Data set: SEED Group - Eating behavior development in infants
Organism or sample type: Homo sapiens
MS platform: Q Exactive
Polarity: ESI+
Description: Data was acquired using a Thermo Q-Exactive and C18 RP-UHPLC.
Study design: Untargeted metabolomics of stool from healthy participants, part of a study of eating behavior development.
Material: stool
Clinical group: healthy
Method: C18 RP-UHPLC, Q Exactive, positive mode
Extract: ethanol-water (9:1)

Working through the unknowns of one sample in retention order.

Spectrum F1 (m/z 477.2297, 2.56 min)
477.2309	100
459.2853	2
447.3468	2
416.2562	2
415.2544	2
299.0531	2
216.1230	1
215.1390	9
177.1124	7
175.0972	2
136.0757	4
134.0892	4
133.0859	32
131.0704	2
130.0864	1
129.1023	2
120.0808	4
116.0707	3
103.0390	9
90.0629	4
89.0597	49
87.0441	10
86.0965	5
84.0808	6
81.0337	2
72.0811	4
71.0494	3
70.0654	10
Ion formula probably C21H34N4NaO7+. This ion alone may not settle the call.
Peaks:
70.0654 C4H8N+
71.0494 C4H7O+
72.0811 C4H10N+
84.0808 C5H10N+
86.0965 C5H12N+
87.0441 C4H7O2+
89.0597 C4H9O2+
103.0390 C4H7O3+
116.0707 C5H10NO2+
120.0808 C8H10N+
133.0859 C6H13O3+
136.0757 C8H10NO+
177.1124 C8H17O4+
215.1390 C10H19N2O3+
477.2309 C21H34N4NaO7+ precursor

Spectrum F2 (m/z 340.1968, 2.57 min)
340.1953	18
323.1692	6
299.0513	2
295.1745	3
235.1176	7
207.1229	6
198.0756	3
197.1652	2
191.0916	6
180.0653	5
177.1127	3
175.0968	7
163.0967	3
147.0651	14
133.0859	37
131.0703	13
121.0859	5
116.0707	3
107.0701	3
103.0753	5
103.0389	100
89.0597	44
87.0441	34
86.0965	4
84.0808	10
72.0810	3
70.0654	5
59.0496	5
[M+NH4]+ of C14H26O8; best candidate, uncertain: 1,4,7,10,13,16,19-heptaoxacyclohenicosan-2-one, O=C1COCCOCCOCCOCCOCCOCCO1.
Possible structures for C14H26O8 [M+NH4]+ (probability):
1,4,7,10,13,16,19-heptaoxacyclohenicosan-2-one, O=C1COCCOCCOCCOCCOCCOCCO1 63%
something else 37%
Peaks:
59.0496 C3H7O+
87.0441 C4H7O2+
89.0597 C4H9O2+
103.0389 C4H7O3+
103.0753 C5H11O2+
131.0703 C6H11O3+
133.0859 C6H13O3+
147.0651 C6H11O4+
175.0968 C8H15O4+
180.0653 C9H10NO3+
191.0916 C8H15O5+
207.1229 C9H19O5+
235.1176 C10H19O6+
323.1692 C14H27O8+ (loss of NH3)
340.1953 C14H30NO8+ precursor

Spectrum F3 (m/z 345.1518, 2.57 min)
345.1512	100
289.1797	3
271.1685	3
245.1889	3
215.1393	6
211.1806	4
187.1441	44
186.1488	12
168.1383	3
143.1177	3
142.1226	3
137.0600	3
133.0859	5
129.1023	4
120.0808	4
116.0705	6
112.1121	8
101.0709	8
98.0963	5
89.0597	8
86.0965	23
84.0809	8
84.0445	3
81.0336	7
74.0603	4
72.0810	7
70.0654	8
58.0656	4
Tentative formulas, best first: C12H21N6O6+ 0.13. Small ions: 129.1023 C6H13N2O+, 120.0808 C8H10N+, 116.0705 C5H10NO2+, 112.1121 C7H14N+, 101.0709 C4H9N2O+, 98.0963 C6H12N+, 89.0597 C4H9O2+, 86.0965 C5H12N+, 84.0809 C5H10N+, 84.0445 C4H6NO+, 81.0336 C5H5O+, 74.0603 C3H8NO+, 72.0810 C4H10N+, 70.0654 C4H8N+, 58.0656 C3H8N+. Possible markers: 89.0597 (polyethylene glycol unit), 86.0965 (leucine or isoleucine immonium), 84.0809 (lysine or pipecolate immonium).

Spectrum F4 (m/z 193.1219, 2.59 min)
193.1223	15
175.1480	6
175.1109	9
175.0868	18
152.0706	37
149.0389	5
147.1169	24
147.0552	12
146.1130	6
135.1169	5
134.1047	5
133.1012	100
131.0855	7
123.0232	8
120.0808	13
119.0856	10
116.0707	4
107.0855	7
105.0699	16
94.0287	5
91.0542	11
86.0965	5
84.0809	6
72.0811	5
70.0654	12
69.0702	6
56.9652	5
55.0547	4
Mass differences fit CH2O2 to 147.1169, C2H4O2 to 133.1012. Small ions: 147.1169 C11H15+, 133.1012 C10H13+, 131.0855 C10H11+, 120.0808 C8H10N+, 119.0856 C9H11+, 107.0855 C8H11+, 105.0699 C8H9+, 91.0542 C7H7+, 86.0965 C5H12N+, 84.0809 C5H10N+, 70.0654 C4H8N+, 69.0702 C5H9+.

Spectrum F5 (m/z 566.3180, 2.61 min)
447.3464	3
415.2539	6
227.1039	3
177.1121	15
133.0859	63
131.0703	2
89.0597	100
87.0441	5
Tentative formulas, best first: C26H48NO12+ 0.58; C25H49N3O9P+ 0.08. Top candidate: [M+NH4]+ of C26H44O12. Under C26H48NO12+: peaks explained: 415.2539 C18H39O10+, 177.1121 C8H17O4+, 133.0859 C6H13O3+, 89.0597 C4H9O2+, 87.0441 C4H7O2+.

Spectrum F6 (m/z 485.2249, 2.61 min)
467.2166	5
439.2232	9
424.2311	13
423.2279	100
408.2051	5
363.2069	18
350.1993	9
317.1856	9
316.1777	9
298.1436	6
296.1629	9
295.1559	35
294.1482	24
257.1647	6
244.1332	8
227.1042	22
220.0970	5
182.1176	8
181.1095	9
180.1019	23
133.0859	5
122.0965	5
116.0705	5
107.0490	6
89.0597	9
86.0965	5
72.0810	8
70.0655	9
Ion formula probably C26H33N2O7+.
Peaks:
70.0655 C4H8N+
72.0810 C4H10N+
86.0965 C5H12N+
107.0490 C7H7O+
116.0705 C5H10NO2+
122.0965 C8H12N+
180.1019 C10H14NO2+
182.1176 C10H16NO2+
220.0970 C12H14NO3+
244.1332 C15H18NO2+
257.1647 C16H21N2O+
294.1482 C19H20NO2+
295.1559 C19H21NO2+•
296.1629 C19H22NO2+
298.1436 C18H20NO3+
317.1856 C18H25N2O3+
363.2069 C23H27N2O2+
423.2279 C25H31N2O4+ (loss of CH2O3)
439.2232 C25H31N2O5+ (loss of CH2O2)
467.2166 C26H31N2O6+ (loss of H2O)

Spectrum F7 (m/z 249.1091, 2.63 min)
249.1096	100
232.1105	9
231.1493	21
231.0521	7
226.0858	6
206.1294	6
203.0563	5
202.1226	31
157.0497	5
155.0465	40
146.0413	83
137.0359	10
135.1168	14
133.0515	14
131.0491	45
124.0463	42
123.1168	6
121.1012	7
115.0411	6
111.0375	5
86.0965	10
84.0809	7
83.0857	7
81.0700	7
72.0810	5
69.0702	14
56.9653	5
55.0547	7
Small ions: 135.1168 C10H15+, 123.1168 C9H15+, 86.0965 C5H12N+, 84.0809 C5H10N+, 83.0857 C6H11+, 81.0700 C6H9+, 72.0810 C4H10N+, 69.0702 C5H9+, 55.0547 C4H7+.

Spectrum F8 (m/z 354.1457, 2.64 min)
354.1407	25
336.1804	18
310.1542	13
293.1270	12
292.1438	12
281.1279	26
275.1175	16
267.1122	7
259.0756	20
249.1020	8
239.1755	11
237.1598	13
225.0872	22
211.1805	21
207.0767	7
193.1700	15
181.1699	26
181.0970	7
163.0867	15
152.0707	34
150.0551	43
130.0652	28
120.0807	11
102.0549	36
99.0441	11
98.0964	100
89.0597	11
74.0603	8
Ion formula probably C19H20N3O4+.
Possible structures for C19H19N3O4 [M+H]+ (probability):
Cc1ncc(CO)c(C2NC(C(=O)O)Cc3c2[nH]c2ccccc32)c1O 44%
something else 56%
Peaks:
74.0603 C3H8NO+
98.0964 C6H12N+
99.0441 C5H7O2+
102.0549 C4H8NO2+
120.0807 C8H10N+
130.0652 C9H8N+
150.0551 C8H8NO2+
152.0707 C8H10NO2+
163.0867 C9H11N2O+
181.0970 C9H13N2O2+
207.0767 C10H11N2O3+
225.0872 C10H13N2O4+
249.1020 C16H13N2O+
259.0756 C18H11O2+ (loss of CH9N3O2)
267.1122 C16H15N2O2+ (loss of C3H5NO2)
275.1175 C18H15N2O+ (loss of CH5NO3)
281.1279 C17H17N2O2+ (loss of C2H3NO2)
292.1438 C18H18N3O+ (loss of CH2O3)
293.1270 C18H17N2O2+ (loss of CH3NO2)
310.1542 C18H20N3O2+ (loss of CO2)
354.1407 C19H20N3O4+ precursor

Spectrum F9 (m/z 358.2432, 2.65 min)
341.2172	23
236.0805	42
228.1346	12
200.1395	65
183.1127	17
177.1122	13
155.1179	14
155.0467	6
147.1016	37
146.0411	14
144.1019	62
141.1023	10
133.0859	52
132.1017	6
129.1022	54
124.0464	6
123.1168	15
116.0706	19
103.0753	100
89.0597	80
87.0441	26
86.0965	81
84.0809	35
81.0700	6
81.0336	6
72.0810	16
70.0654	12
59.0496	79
Composition C15H36NO8+; not identified further. This scan alone may not settle the call.
Peaks:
59.0496 C3H7O+
81.0336 C5H5O+
81.0700 C6H9+
87.0441 C4H7O2+
89.0597 C4H9O2+
103.0753 C5H11O2+
123.1168 C9H15+
133.0859 C6H13O3+
147.1016 C7H15O3+
177.1122 C8H17O4+
341.2172 C15H33O8+ (loss of NH3)

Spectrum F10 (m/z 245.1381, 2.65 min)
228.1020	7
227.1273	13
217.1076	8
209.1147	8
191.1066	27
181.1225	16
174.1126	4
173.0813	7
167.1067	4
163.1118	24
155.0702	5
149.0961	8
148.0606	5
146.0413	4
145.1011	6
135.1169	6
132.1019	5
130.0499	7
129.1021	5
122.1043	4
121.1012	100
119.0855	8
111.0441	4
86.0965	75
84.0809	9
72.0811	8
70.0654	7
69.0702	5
Mass differences fit H2O to 227.1273, 3 H2O to 191.1066, CH2O2 + H2O to 181.1225. Small ions: 135.1169 C10H15+, 86.0965 C5H12N+, 84.0809 C5H10N+, 72.0811 C4H10N+, 70.0654 C4H8N+. Possible markers: 86.0965 (leucine or isoleucine immonium).

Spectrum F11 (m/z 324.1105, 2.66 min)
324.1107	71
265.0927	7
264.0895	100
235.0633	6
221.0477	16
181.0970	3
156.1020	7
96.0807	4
Ion formula probably C15H19ClN3O3+. This scan alone may not settle the call.
Peaks:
156.1020 C8H14NO2+
221.0477 C11H10ClN2O+
235.0633 C12H12ClN2O+ (loss of C3H7NO2)
264.0895 C13H15ClN3O+ (loss of C2H4O2)
324.1107 C15H19ClN3O3+ precursor

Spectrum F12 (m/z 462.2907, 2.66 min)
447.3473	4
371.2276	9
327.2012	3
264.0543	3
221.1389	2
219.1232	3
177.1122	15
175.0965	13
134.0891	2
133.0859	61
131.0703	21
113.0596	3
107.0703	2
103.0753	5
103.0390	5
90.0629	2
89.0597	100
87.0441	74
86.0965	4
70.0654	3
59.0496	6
[M+NH4]+ of C19H40O11; a weak lead is OCCOCCOCCOCCOCCOCCOCCOCCOCCOCO or something close to it.
Peaks:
59.0496 C3H7O+
87.0441 C4H7O2+
89.0597 C4H9O2+
103.0390 C4H7O3+
103.0753 C5H11O2+
131.0703 C6H11O3+
133.0859 C6H13O3+
175.0965 C8H15O4+
177.1122 C8H17O4+
371.2276 C16H35O9+ (loss of C3H9NO2)

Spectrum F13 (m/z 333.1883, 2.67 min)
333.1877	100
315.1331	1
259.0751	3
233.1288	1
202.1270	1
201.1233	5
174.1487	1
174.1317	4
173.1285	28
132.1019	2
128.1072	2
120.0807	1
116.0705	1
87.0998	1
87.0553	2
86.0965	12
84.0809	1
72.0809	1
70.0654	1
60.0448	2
Small ions: 132.1019 C6H14NO2+, 128.1072 C7H14NO+, 87.0553 C3H7N2O+, 86.0965 C5H12N+, 60.0448 C2H6NO+. Possible markers: 86.0965 (leucine or isoleucine immonium).

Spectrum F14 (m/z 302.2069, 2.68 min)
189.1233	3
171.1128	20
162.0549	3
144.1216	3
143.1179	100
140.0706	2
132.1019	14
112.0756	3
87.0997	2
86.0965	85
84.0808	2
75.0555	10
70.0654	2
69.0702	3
[M+H]+ of C14H27N3O4; a weak lead is Gly-Leu-Ile, CCC(C)C(NC(=O)C(CC(C)C)NC(=O)CN)C(=O)O or something close to it.
Possible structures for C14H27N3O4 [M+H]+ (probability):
Gly-Ile-Ile, CCC(C)C(NC(=O)C(NC(=O)CN)C(C)CC)C(=O)O 17%
Gly-Leu-Ile, CCC(C)C(NC(=O)C(CC(C)C)NC(=O)CN)C(=O)O 5%
Gly-Ile-Leu, CCC(C)C(NC(=O)CN)C(=O)NC(CC(C)C)C(=O)O 4%
something else 74%
Peaks:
75.0555 C2H7N2O+
86.0965 C5H12N+
132.1019 C6H14NO2+
143.1179 C7H15N2O+
171.1128 C8H15N2O2+

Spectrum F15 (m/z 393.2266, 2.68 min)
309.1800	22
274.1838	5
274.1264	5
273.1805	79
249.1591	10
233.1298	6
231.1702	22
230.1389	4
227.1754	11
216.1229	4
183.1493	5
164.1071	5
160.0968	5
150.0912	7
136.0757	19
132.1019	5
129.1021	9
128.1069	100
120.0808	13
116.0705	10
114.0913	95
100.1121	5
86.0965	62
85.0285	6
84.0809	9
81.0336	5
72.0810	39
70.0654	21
Small ions: 164.1071 C10H14NO+, 120.0808 C8H10N+, 116.0705 C5H10NO2+, 86.0965 C5H12N+, 85.0285 C4H5O2+, 84.0809 C5H10N+, 72.0810 C4H10N+, 70.0654 C4H8N+. Possible markers: 86.0965 (leucine or isoleucine immonium), 70.0654 (proline immonium).

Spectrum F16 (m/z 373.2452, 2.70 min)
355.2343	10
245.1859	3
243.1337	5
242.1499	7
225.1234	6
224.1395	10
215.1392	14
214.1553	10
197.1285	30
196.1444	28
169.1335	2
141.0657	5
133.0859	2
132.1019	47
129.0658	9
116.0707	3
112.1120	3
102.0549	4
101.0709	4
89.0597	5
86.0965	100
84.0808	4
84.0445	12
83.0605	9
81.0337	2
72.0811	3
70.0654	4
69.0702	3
[M+H]+ of C17H32N4O5; a weak lead is Gln-Leu-Ile, CCC(C)C(NC(=O)C(CC(C)C)NC(=O)C(N)CCC(N)=O)C(=O)O or something close to it. Class: Carboxylic acids and derivatives.
Peaks:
70.0654 C4H8N+
83.0605 C4H7N2+
84.0445 C4H6NO+
86.0965 C5H12N+
101.0709 C4H9N2O+
129.0658 C5H9N2O2+
132.1019 C6H14NO2+
141.0657 C6H9N2O2+
196.1444 C10H18N3O+
197.1285 C10H17N2O2+
214.1553 C10H20N3O2+
215.1392 C10H19N2O3+
224.1395 C11H18N3O2+
225.1234 C11H17N2O3+
242.1499 C11H20N3O3+
243.1337 C11H19N2O4+
355.2343 C17H31N4O4+ (loss of H2O)

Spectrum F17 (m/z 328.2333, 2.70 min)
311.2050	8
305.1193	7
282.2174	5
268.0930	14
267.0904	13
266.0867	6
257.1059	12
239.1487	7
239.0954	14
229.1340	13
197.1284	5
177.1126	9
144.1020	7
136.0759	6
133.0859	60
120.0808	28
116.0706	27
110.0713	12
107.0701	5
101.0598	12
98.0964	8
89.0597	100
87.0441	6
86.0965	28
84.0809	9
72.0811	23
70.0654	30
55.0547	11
Ion formula probably C14H34NO7+. Class: Organooxygen compounds. This scan alone may not settle the call.
Peaks:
55.0547 C4H7+
87.0441 C4H7O2+
89.0597 C4H9O2+
101.0598 C5H9O2+
107.0701 C4H11O3+
133.0859 C6H13O3+
177.1126 C8H17O4+
239.1487 C10H23O6+ (loss of C4H11NO)
311.2050 C14H31O7+ (loss of NH3)

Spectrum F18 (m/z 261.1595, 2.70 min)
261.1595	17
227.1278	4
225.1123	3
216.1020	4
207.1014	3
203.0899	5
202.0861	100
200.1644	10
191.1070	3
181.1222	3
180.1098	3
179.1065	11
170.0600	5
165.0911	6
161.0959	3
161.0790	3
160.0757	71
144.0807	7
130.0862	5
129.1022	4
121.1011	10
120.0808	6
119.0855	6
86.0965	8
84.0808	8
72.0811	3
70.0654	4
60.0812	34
[M]+ of C15H21N2O2; best candidate, uncertain: COC(=O)C(Cc1c[nH]c2ccccc12)[N+](C)(C)C. Class: Carboxylic acids and derivatives.
Possible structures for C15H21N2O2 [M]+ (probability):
COC(=O)C(Cc1c[nH]c2ccccc12)[N+](C)(C)C 69%
something else 31%
Peaks:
60.0812 C3H10N+
84.0808 C5H10N+
86.0965 C5H12N+
119.0855 C9H11+
120.0808 C8H10N+
129.1022 C6H13N2O+
130.0862 C6H12NO2+
144.0807 C10H10N+
160.0757 C10H10NO+
165.0911 C10H13O2+ (loss of C5H8N2)
179.1065 C11H15O2+ (loss of C4H6N2)
202.0861 C12H12NO2+ (loss of C3H9N)
216.1020 C13H14NO2+ (loss of C2H7N)
261.1595 C15H21N2O2+ precursor

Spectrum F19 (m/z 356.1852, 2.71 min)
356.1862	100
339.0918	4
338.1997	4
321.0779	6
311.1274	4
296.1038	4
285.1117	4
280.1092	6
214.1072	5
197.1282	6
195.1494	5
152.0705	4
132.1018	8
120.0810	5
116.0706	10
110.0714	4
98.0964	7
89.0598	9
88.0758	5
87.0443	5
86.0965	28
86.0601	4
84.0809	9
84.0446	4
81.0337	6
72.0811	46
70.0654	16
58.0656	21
Ion formula probably C21H26NO4+. This scan alone may not settle the call.
Peaks:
58.0656 C3H8N+
70.0654 C4H8N+
72.0811 C4H10N+
81.0337 C5H5O+
84.0446 C4H6NO+
84.0809 C5H10N+
86.0601 C4H8NO+
86.0965 C5H12N+
87.0443 C4H7O2+
88.0758 C4H10NO+
98.0964 C6H12N+
116.0706 C5H10NO2+
120.0810 C8H10N+
132.1018 C6H14NO2+
152.0705 C8H10NO2+
214.1072 C10H16NO4+
280.1092 C18H16O3+•
285.1117 C17H17O4+ (loss of C4H9N)
311.1274 C19H19O4+ (loss of C2H7N)
356.1862 C21H26NO4+ precursor
